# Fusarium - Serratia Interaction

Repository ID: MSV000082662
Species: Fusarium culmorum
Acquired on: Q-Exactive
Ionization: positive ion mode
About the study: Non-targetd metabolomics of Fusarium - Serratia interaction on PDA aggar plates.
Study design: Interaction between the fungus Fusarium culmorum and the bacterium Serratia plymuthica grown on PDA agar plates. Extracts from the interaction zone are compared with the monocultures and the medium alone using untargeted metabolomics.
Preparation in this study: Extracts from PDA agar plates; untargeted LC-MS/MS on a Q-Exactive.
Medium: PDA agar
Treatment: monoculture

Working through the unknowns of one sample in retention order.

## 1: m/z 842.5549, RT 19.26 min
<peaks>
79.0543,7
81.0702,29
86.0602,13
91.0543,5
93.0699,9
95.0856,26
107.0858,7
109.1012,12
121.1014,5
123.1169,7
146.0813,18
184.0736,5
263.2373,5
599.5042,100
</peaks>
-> C45H81NO11P+; most likely C45H80NO11P as [M+H]+. No structure assigned.

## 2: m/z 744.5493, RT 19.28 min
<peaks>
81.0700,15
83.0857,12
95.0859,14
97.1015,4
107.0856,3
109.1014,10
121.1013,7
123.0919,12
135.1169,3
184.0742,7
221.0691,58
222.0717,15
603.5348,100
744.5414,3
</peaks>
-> Fragments with one fitting formula: 123.0919 C7H11N2+, 121.1013 C9H13+, 109.1014 C8H13+, 95.0859 C7H11+, 83.0857 C6H11+, 81.0700 C6H9+.

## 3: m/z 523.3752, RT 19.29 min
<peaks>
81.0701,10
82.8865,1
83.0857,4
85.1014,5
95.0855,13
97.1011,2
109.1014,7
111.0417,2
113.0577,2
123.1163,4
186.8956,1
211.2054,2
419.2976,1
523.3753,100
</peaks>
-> Fragments with one fitting formula: 123.1163 C9H15+, 109.1014 C8H13+, 97.1011 C7H13+, 95.0855 C7H11+, 85.1014 C6H13+, 83.0857 C6H11+, 81.0701 C6H9+.

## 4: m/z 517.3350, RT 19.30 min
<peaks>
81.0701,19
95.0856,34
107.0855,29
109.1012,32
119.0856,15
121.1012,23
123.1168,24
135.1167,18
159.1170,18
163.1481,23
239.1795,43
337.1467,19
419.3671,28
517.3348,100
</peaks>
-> Ranked ion formulas (unconfirmed): C31H49O4S+ (score 0.47, explains 100%); C25H50NaO9+ (score 0.14, explains 94%). Fragments with one fitting formula: 163.1481 C12H19+, 159.1170 C12H15+, 123.1168 C9H15+, 121.1012 C9H13+, 109.1012 C8H13+, 107.0855 C8H11+, 95.0856 C7H11+, 81.0701 C6H9+.

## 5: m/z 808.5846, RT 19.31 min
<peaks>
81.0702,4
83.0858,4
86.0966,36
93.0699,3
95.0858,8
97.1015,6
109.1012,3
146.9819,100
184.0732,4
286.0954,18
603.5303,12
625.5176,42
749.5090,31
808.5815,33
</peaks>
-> C44H84NNaO8P+; most likely C44H84NO8P as [M+Na]+. No structure assigned.

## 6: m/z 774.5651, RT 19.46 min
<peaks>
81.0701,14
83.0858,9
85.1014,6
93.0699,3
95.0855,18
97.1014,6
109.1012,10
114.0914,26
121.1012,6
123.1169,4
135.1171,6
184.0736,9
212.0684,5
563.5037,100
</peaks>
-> [M+H]+ of C42H80NO9P; a weak lead is CCCCCCCCC=CCCCCCCCC(=O)OC(COC(=O)CCCCCCCCCCCC)COP(=O)(O)OCCNC(=O)CCCCC or something close to it.

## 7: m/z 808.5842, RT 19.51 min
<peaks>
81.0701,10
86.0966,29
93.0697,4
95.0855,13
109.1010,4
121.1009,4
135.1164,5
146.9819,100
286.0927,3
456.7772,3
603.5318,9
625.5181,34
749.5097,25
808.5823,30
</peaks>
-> Assigned ions: 146.9819 C2H5NaO4P+, 86.0966 C5H12N+. C44H84NNaO8P+; most likely C44H84NO8P as [M+Na]+. No structure assigned.

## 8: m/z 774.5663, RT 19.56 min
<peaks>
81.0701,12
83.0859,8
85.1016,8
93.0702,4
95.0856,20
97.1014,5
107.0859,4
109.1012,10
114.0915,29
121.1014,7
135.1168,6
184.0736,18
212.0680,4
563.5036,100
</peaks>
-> [M+H]+ of C42H80NO9P; a weak lead is CCCCCCCCC=CCCCCCCCC(=O)OC(COC(=O)CCCCCCCCCCCC)COP(=O)(O)OCCNC(=O)CCCCC or something close to it.

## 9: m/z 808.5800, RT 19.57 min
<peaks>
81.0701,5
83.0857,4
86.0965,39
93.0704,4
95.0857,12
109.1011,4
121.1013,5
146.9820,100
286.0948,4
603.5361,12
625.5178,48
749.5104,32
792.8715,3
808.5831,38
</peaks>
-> C44H84NNaO8P+; most likely C44H84NO8P as [M+Na]+. No structure assigned.

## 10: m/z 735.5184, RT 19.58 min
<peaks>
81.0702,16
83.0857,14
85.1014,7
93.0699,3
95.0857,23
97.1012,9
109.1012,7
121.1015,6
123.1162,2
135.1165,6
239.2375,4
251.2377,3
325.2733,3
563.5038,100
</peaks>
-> Assigned ions: 563.5038 C36H67O4+, 95.0857 C7H11+, 81.0702 C6H9+. Best ion formula, uncertain: C39H76O10P+.

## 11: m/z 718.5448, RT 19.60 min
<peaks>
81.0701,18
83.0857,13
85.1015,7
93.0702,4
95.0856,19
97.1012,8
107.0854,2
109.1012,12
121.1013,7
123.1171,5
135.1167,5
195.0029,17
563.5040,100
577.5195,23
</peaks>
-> Ranked ion formulas (unconfirmed): C39H76NO10+ (score 0.21, explains 91%). Fragments with one fitting formula: 135.1167 C10H15+, 121.1013 C9H13+, 109.1012 C8H13+, 97.1012 C7H13+, 95.0856 C7H11+, 85.1015 C6H13+, 83.0857 C6H11+, 81.0701 C6H9+.

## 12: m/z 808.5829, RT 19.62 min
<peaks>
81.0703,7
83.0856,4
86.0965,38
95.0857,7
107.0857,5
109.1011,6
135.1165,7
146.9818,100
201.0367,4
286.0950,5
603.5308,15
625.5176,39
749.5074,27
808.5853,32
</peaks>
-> C44H84NNaO8P+; most likely C44H84NO8P as [M+Na]+. No structure assigned.

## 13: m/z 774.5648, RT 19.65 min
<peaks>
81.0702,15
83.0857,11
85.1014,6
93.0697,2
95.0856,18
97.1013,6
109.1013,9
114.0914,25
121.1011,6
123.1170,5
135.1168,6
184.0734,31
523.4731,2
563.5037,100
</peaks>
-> [M+H]+ of C42H80NO9P; a weak lead is CCCCCCCCC=CCCCCCCCC(=O)OC(COC(=O)CCCCCCCCCCCC)COP(=O)(O)OCCNC(=O)CCCCC or something close to it.

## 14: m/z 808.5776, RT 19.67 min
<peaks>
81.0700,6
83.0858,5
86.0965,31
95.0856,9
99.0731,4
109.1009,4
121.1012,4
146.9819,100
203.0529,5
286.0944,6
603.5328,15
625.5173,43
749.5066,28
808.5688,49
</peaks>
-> Fragments with one fitting formula: 95.0856 C7H11+, 86.0965 C5H12N+, 83.0858 C6H11+, 81.0700 C6H9+.

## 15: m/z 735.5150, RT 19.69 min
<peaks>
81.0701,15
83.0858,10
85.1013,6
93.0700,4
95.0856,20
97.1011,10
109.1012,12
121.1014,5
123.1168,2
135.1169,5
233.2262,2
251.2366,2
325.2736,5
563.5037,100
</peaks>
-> Best ion formula, uncertain: C39H76O10P+. Class: Glycerophospholipids.

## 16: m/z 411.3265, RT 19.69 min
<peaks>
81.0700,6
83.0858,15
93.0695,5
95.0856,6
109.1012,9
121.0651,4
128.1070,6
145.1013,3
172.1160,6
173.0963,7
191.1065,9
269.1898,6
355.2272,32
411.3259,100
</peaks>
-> C28H43O2+; most likely C28H42O2 as [M+H]+. No structure assigned. Class: Steroids and steroid derivatives.
Ranked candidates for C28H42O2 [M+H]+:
- CC(C)C(C)C=CC(C)C1CCC2C3=C(CCC21C)C1(C)CCC(O)CC1=CC3=O, p=0.25
- CC(C)C(C)C=CC(C)C1CCC2C3=CC(=O)C4(O)CC=CCC4(C)C3CCC21C, p=0.04
- CC(C)C(C)C=CC(C)C1CCC2C3=CC=C4CC(O)CCC4(C)C3C(=O)CC21C, p=0.04
- something else, p=0.67

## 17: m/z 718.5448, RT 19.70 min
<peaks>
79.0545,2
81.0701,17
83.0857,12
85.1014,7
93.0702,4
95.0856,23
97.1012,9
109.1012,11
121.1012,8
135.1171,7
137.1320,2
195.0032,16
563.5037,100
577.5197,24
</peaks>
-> Ranked ion formulas (unconfirmed): C39H76NO10+ (score 0.21, explains 89%). Fragments with one fitting formula: 135.1171 C10H15+, 121.1012 C9H13+, 109.1012 C8H13+, 97.1012 C7H13+, 95.0856 C7H11+, 85.1014 C6H13+, 83.0857 C6H11+, 81.0701 C6H9+.

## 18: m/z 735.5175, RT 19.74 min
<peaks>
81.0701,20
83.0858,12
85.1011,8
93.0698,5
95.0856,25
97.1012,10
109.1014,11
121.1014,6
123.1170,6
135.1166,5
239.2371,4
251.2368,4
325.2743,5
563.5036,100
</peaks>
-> Best ion formula, uncertain: C39H76O10P+.

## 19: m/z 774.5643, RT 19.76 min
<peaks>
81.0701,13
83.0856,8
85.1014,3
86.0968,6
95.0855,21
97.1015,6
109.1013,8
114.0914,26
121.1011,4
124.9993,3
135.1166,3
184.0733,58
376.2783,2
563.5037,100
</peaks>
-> Fragment formulas: 563.5037 C36H67O4+, 184.0733 C5H15NO4P+. [M+H]+ of C42H80NO9P; a weak lead is CCCCCCCCC=CCCCCCCCC(=O)OC(COC(=O)CCCCCCCCCCCC)COP(=O)(O)OCCNC(=O)CCCCC or something close to it.

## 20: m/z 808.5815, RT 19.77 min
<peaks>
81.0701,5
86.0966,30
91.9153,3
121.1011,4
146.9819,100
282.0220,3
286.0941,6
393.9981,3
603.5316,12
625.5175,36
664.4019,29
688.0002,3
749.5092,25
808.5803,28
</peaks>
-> Fragments: 749.5092 C41H75NaO8P+, 603.5316 C37H72NaO4+, 146.9819 C2H5NaO4P+, 121.1011 C9H13+, 86.0966 C5H12N+, 81.0701 C6H9+. Best ion formula, uncertain: C44H84NNaO8P+.

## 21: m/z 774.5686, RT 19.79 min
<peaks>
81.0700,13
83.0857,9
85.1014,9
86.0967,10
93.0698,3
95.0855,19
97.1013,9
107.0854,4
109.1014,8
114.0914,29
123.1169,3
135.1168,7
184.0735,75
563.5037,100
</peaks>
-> Main product ions: 563.5037 C36H67O4+, 184.0735 C5H15NO4P+, 114.0914 C6H12NO+, 95.0855 C7H11+, 86.0967 C5H12N+, 81.0700 C6H9+. [M+H]+ of C42H80NO9P; a weak lead is CCCCCCCCC=CCCCCCCCC(=O)OC(COC(=O)CCCCCCCCCCCC)COP(=O)(O)OCCNC(=O)CCCCC or something close to it.

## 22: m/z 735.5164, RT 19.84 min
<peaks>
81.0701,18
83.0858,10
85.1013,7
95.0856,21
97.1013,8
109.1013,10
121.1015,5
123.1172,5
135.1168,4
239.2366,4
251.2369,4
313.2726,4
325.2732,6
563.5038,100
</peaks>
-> Best ion formula, uncertain: C39H76O10P+.

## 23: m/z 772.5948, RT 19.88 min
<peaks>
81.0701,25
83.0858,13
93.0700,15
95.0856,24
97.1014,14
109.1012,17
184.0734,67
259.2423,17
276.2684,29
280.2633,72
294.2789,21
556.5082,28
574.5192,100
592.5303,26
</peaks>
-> Losses from the precursor: C6H12O6 to 592.5303. Fragments with one fitting formula: 109.1012 C8H13+, 97.1014 C7H13+, 95.0856 C7H11+, 93.0700 C7H9+, 83.0858 C6H11+, 81.0701 C6H9+.

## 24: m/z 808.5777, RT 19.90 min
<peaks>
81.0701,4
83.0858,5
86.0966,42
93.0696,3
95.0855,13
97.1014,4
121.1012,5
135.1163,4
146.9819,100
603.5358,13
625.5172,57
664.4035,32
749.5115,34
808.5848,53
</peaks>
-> Fragments with one fitting formula: 95.0855 C7H11+, 86.0966 C5H12N+, 83.0858 C6H11+.

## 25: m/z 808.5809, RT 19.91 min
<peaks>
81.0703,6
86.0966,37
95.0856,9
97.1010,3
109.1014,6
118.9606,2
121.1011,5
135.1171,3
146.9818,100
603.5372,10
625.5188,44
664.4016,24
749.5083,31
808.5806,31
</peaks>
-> C44H84NNaO8P+; most likely C44H84NO8P as [M+Na]+. No structure assigned.

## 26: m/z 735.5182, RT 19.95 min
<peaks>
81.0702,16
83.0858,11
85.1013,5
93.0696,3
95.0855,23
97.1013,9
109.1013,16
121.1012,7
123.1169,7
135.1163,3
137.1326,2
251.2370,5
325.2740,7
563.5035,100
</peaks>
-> Peaks explained: 563.5035 C36H67O4+, 109.1013 C8H13+, 95.0855 C7H11+. Best ion formula, uncertain: C39H76O10P+. Class: Glycerophospholipids.

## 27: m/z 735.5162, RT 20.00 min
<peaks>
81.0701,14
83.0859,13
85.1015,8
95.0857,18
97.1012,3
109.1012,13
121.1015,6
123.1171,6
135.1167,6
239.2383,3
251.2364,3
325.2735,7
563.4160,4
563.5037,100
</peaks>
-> Fragments: 563.5037 C36H67O4+, 95.0857 C7H11+, 81.0701 C6H9+. Best ion formula, uncertain: C39H76O10P+.

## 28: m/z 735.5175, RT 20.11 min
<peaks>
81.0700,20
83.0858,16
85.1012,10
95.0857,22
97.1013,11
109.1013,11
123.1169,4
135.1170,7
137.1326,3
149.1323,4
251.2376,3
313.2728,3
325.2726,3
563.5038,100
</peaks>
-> Fragments: 563.5038 C36H67O4+, 95.0857 C7H11+, 83.0858 C6H11+, 81.0700 C6H9+. Best ion formula, uncertain: C39H76O10P+.

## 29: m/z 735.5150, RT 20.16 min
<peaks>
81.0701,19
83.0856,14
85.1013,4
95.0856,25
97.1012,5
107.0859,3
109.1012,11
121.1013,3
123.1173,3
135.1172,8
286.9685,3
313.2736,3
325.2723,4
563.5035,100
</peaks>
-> Main product ions: 563.5035 C36H67O4+, 95.0856 C7H11+, 81.0701 C6H9+. Best ion formula, uncertain: C39H76O10P+. Class: Glycerophospholipids.
